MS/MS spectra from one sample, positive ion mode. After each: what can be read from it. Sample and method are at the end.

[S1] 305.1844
- S >30%: 180.1006 [C10H14NO2+ loss of C7H11NO]
- M 5-30%: 147.1151 [C11H15+ loss of C6H10N2O3]	124.0742 [C7H10NO+ loss of C10H15NO2]	138.0901 [C8H12NO+ loss of C9H13NO2]	166.0852 [C9H12NO2+ loss of C8H13NO]	175.1096 [C12H15O+ loss of C5H10N2O2]	121.0991 [C9H13+ loss of C8H12N2O3]	181.1031	108.0790 [C7H10N+ loss of C10H15NO3]	245.1642	120.0788 [C8H10N+ loss of C9H15NO3]	193.1200 [C12H17O2+ loss of C5H8N2O]	167.1052 [C10H15O2+ loss of C7H10N2O]	165.1265 [C11H17O+ loss of C6H8N2O2]	149.0953 [C10H13O+ loss of C7H12N2O2]	95.0836	162.0897 [C10H12NO+ loss of C7H13NO2]	157.0994 [C12H13+ loss of C5H12N2O3]	81.0689 [C6H9+]	162.0202	119.0845 [C9H11+ loss of C8H14N2O3]	131.0849 [C10H11+ loss of C7H14N2O3]	105.0689 [C8H9+]	168.1015
- W <5%: 93.0669	185.1169	107.0842 [C8H11+ loss of C9H14N2O3]	123.1156 [C9H15+ loss of C8H10N2O3]
Assignment: Ion formula C17H25N2O3+; adduct and structure open. A better scan would help confirm this. RT = 219 s

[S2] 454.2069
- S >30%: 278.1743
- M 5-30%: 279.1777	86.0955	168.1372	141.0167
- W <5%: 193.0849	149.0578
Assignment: Likely formula C22H31NO9 ([M+H]+, ion C22H32NO9+). RT = 228 s

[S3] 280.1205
- S >30%: 120.0097 [C3H6NO2S+ loss of C8H16O3]	124.0848	108.0432 [C6H6NO+ loss of C5H16O4S]	204.0434	156.0093
- M 5-30%: 92.0482 [C6H6N+ loss of C5H16O5S]	74.0050 [C2H4NS+]	216.1062	95.0836	170.0986 [C9H16NS+ loss of C2H6O5]	186.0332 [C8H10O3S+•]	213.1122	127.0569 [C7H11S+ loss of C4H11NO5]	244.0999	112.1101 [C7H14N+ loss of C4H8O5S]	132.0084	95.0586	122.0691	123.0793 [C8H11O+ loss of C3H11NO4S]	198.0935 [C10H16NOS+ loss of CH6O4]	88.0384 [C3H6NO2+ loss of C8H16O3S]	153.0719 [C9H13S+ loss of C2H9NO5]	89.0047 [C3H5OS+ loss of C8H17NO4]
- W <5%: 93.0519	107.0540	125.0924	93.0701	136.1114 [C9H14N+ loss of C2H8O5S]
Assignment: Best ion formula, uncertain: C11H22NO5S+. RT = 146 s.
Candidates for C11H21NO5S [M+H]+, with the chance of each: CCCCCC(O)C(SCC(N)C(=O)O)C(=O)O (in silico) 15%; something else 85%

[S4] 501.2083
- S >30%: 151.0737 [C9H11O2+]
- M 5-30%: 247.1319 [C15H19O3+]	152.0759	175.0741 [C11H11O2+]	265.1440	267.1206 [C14H19O5+]	322.1125	325.1985 [C18H29O5+ loss of C7H5NaO4]
- W <5%: 323.2026	257.1391	229.1220	321.1138	323.1179	141.0162	304.1919	227.1216
Assignment: Best ion formula, uncertain: C25H34NaO9+. Another ion of the same compound would help confirm this. RT = 223 s

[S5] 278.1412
- S >30%: 137.0944 [C9H13O+ loss of C3H11NO3S]	119.0841 [C9H11+ loss of C3H13NO4S]	147.0789 [C10H11O+ loss of C2H13NO3S]
- M 5-30%: 165.0907	95.0840 [C7H11+ loss of C5H13NO4S]	183.1003 [C10H15O3+ loss of C2H9NOS]	109.1000 [C8H13+ loss of C4H11NO4S]	91.0537 [C7H7+ loss of C5H17NO4S]	93.0688 [C7H9+ loss of C5H15NO4S]	138.0970	148.0842	117.0709	120.0871	261.1167	105.0684 [C8H9+ loss of C4H15NO4S]	135.0819 [C6H15OS+ loss of C6H9NO3]
- W <5%: 137.0389	123.0792 [C8H11O+ loss of C4H13NO3S]	155.1047 [C9H15O2+ loss of C3H9NO2S]	171.0466	175.1232	121.0635 [C8H9O+ loss of C4H15NO3S]	166.0935	163.0769	113.0583	61.0391	121.0971	110.1038
Assignment: Likely formula C12H20O4S ([M+NH4]+, ion C12H24NO4S+). RT = 178 s

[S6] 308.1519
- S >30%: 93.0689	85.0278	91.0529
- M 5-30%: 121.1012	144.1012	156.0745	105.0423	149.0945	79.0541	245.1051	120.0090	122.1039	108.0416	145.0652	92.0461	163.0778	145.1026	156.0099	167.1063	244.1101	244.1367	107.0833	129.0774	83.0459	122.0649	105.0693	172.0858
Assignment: Small ions: 144.1012 C7H14NO2+, 105.0693 C8H9+, 93.0689 C7H9+, 91.0529 C7H7+, 85.0278 C4H5O2+, 79.0541 C6H7+. RT = 224 s

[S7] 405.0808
- S >30%: 229.0483 [C13H9O4+ loss of C6H8O6]
- M 5-30%: 185.0580 [C12H9O2+]	230.0518	157.0641 [C11H9O+]	231.1048	141.0137
- W <5%: 79.0547	231.1509	158.0686	147.1149	213.0983	85.0247
Assignment: Likely formula C19H16O10 ([M+H]+, ion C19H17O10+). Likely class: Organooxygen compounds. RT = 183 s.
Candidates for C19H16O10 [M+H]+, with the chance of each: urolithin A 8-O-glucuronide, O=C(O)C1OC(Oc2ccc3c(c2)c(=O)oc2cc(O)ccc23)C(O)C(O)C1O 22%; O=C(O)C1OC(Oc2ccc3c(c2)oc(=O)c2cc(O)ccc23)C(O)C(O)C1O 17%; something else 61%

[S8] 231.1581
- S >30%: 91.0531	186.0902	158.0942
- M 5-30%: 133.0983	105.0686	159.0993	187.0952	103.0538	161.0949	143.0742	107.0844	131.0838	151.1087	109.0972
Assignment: Likely formula C12H22O4 ([M+H]+, ion C12H23O4+). RT = 204 s

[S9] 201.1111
- S >30%: 101.0224 [C4H5O3+ loss of C6H12O]
- M 5-30%: 73.0273 [C3H5O2+ loss of C7H12O2]	83.0111 [C4H3O2+ loss of C6H14O2]	83.0848 [C6H11+ loss of C4H6O4]	68.9951	141.0879	123.0414	119.0850 [C9H11+ loss of CH6O4]	91.0501	95.0490 [C6H7O+ loss of C4H10O3]	137.0937
Assignment: Likely formula C10H16O4 ([M+H]+, ion C10H17O4+). RT = 223 s

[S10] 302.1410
- S >30%: 161.0950 [C11H13O+ loss of C3H11NO3S]	119.0846 [C9H11+ loss of C5H13NO4S]	147.0798 [C10H11O+ loss of C4H13NO3S]	133.1000 [C10H13+ loss of C4H11NO4S]	143.0834 [C11H11+ loss of C3H13NO4S]	105.0687 [C8H9+ loss of C6H15NO4S]
- M 5-30%: 117.0683 [C9H9+ loss of C5H15NO4S]	91.0523	189.0908	129.0696 [C10H9+ loss of C4H15NO4S]	162.0981	179.1071	107.0474 [C7H7O+ loss of C7H17NO3S]	180.1029 [C7H18NO2S+ loss of C7H6O2]	106.0704	171.0804	207.1002 [C12H15O3+ loss of C2H9NOS]	131.0839 [C10H11+ loss of C4H13NO4S]	128.0591	145.0643 [C10H9O+ loss of C4H15NO3S]	123.0798 [C8H11O+ loss of C6H13NO3S]	165.0898 [C10H13O2+ loss of C4H11NO2S]	190.0934	79.0515	120.0878	170.0600	137.0938 [C9H13O+ loss of C5H11NO3S]	135.0783 [C9H11O+ loss of C5H13NO3S]
Assignment: Likely formula C14H20O4S ([M+NH4]+, ion C14H24NO4S+). RT = 197 s

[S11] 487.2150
- S >30%: 311.1826 [C17H27O5+ loss of C4H9NaO6]
- M 5-30%: 312.1853	369.0618	293.1707	487.2178	313.1838 [C13H29O8+ loss of C8H7NaO3]
- W <5%: 133.1001 [C10H13+]	289.0887 [C12H17O8+ loss of C9H19NaO3]	99.0421	153.0501	309.1647	147.0420	137.0612	225.0937
Assignment: Likely formula C21H36O11 ([M+Na]+, ion C21H36NaO11+). RT = 228 s

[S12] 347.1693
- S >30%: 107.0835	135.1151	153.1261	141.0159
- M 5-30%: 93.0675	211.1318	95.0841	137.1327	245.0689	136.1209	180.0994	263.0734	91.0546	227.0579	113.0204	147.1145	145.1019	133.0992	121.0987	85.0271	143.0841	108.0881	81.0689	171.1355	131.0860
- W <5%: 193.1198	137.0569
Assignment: Ion formula C16H27O8+; adduct and structure open. Another ion of the same compound would help confirm this. RT = 210 s

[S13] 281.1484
- S >30%: 134.0951 [C9H12N+ loss of C5H9NO4]	148.1104 [C10H14N+ loss of C4H7NO4]
- M 5-30%: 176.1055 [C11H14NO+ loss of C3H7NO3]	197.1288	175.1211 [C11H15N2+ loss of C3H6O4]	135.0981	211.1425 [C11H19N2O2+ loss of C3H2O2]	239.1372 [C12H19N2O3+ loss of C2H2O]	130.0844 [C6H12NO2+ loss of C8H9NO2]	149.1128
- W <5%: 84.0798 [C5H10N+ loss of C9H11NO4]	120.0804	166.1206	253.1536
Assignment: Likely formula C14H20N2O4 ([M+H]+, ion C14H21N2O4+). RT = 213 s.
Candidates for C14H20N2O4 [M+H]+, with the chance of each: CC(=O)NC(CCCCn1c(C)ccc1C=O)C(=O)O (in silico) 17%; something else 83%

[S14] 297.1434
- S >30%: 134.0946 [C9H12N+ loss of C5H9NO5]	192.1008 [C11H14NO2+ loss of C3H7NO3]
- M 5-30%: 146.0945 [C10H12N+ loss of C4H9NO5]	85.0278 [C4H5O2+]	197.1289	120.0790 [C8H10N+ loss of C6H11NO5]	135.0432 [C8H7O2+ loss of C6H14N2O3]	174.0889 [C11H12NO+ loss of C3H9NO4]	233.0683	209.1297	193.1060	295.1495	130.0842 [C6H12NO2+ loss of C8H9NO3]	150.0864	136.0450	191.1121
- W <5%: 135.0789 [C9H11O+ loss of C5H10N2O4]	135.0955	160.0725	206.0822	148.1081
Assignment: Best ion formula, uncertain: C14H21N2O5+. RT = 180 s

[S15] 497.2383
- S >30%: 257.1888 [C18H25O+]	285.1839 [C19H25O2+]	303.1948	239.1785 [C18H23+]
- M 5-30%: 199.1464 [C15H19+]	258.1927	227.1417 [C16H19O+]	159.1156 [C12H15+]	286.1878	245.1523 [C16H21O2+]	117.0686 [C9H9+]	304.1977	143.0840 [C11H11+]	141.0164 [C6H5O4+]	267.1722 [C19H23O+]
- W <5%: 229.1931 [C17H25+]	240.1815	197.1308 [C15H17+]	157.0995 [C12H13+]	200.1498	228.1452	275.1994 [C18H27O2+]	211.1465	229.1576	229.1211	209.1313
Assignment: Likely formula C25H36O10 ([M+H]+, ion C25H37O10+). RT = 227 s

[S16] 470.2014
- S >30%: 294.1681 [C16H24NO4+ loss of C6H8O6]	102.0905 [C5H12NO+]
- M 5-30%: 295.1726	149.0566	193.0844 [C11H13O3+]	84.0796 [C5H10N+]	141.0160 [C6H5O4+]	276.1591	293.1725 [C17H25O4+ loss of C5H7NO6]	296.1782
- W <5%: 277.1599	225.1048	113.0199	283.1143	267.1185	251.1149
Assignment: Best ion formula, uncertain: C22H32NO10+. RT = 181 s

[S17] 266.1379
- S >30%: 85.0272 [C4H5O2+ loss of C10H15NO2]
- M 5-30%: 105.0332 [C7H5O+ loss of C7H15NO3]	207.0613	144.1005 [C7H14NO2+ loss of C7H6O2]	130.0499	86.0301	266.1400	123.0409	158.0783	84.0771
- W <5%: 121.0649	176.0932	121.0275	133.0460	129.0641
Assignment: Ion formula C14H20NO4+; adduct and structure open. A better scan would help confirm this. RT = 130 s

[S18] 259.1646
- S >30%: 130.0482 [C5H8NO3+ loss of C7H15NO]	84.0437 [C4H6NO+ loss of C8H17NO3]	95.0845 [C7H11+ loss of C5H12N2O4]
- M 5-30%: 147.0768	93.0686 [C7H9+ loss of C5H14N2O4]	131.0498	91.0530 [C7H7+ loss of C5H16N2O4]	130.0718	83.0585	129.0660	148.0609	240.0685
- W <5%: 130.1186	133.0980	119.0849 [C9H11+ loss of C3H12N2O4]
Assignment: [M+H]+ of C12H22N2O4; a weak lead is 4-methylhexanoylglutamine, CCC(C)CCC(=O)NC(CCC(N)=O)C(=O)O or something close to it. Likely class: Carboxylic acids and derivatives. RT = 189 s.
Candidates for C12H22N2O4 [M+H]+, with the chance of each: Gln-C7:0, CCCCCCC(=O)NC(CCC(N)=O)C(=O)O 30%; 4-methylhexanoylglutamine, CCC(C)CCC(=O)NC(CCC(N)=O)C(=O)O 14%; CC(C)CCCC(=O)NC(CCC(N)=O)C(=O)O (in silico) 4%; something else 52%

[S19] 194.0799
- S >30%: 93.0561 [C6H7N+•]	120.0432 [C7H6NO+ loss of C3H6O2]
- M 5-30%: 118.0638 [C8H8N+ loss of C2H4O3]	108.0785	92.0478 [C6H6N+ loss of C4H6O3]	162.0552	91.0537 [C7H7+ loss of C3H5NO3]	134.0572	152.0694 [C8H10NO2+ loss of C2H2O]	77.0391	105.0431	95.0484 [C6H7O+ loss of C4H5NO2]
- W <5%: 150.0897 [C9H12NO+ loss of CO2]	94.0599	138.0634	110.0572
Assignment: Tentatively methyl 4-acetamidobenzoate, COC(=O)c1ccc(NC(C)=O)cc1 (C10H11NO3, [M+H]+). Likely class: Benzene and substituted derivatives. RT = 209 s.
Candidates for C10H11NO3 [M+H]+, with the chance of each: methyl 4-acetamidobenzoate, COC(=O)c1ccc(NC(C)=O)cc1 66%; something else 34%

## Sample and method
Sample origin: Homo sapiens
Acquired on: maXis
Study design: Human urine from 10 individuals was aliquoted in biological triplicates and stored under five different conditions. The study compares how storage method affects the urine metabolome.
Treatment: shipping simulation
Material: urine
Title: Urine Storage Study 5.16.22
Keywords: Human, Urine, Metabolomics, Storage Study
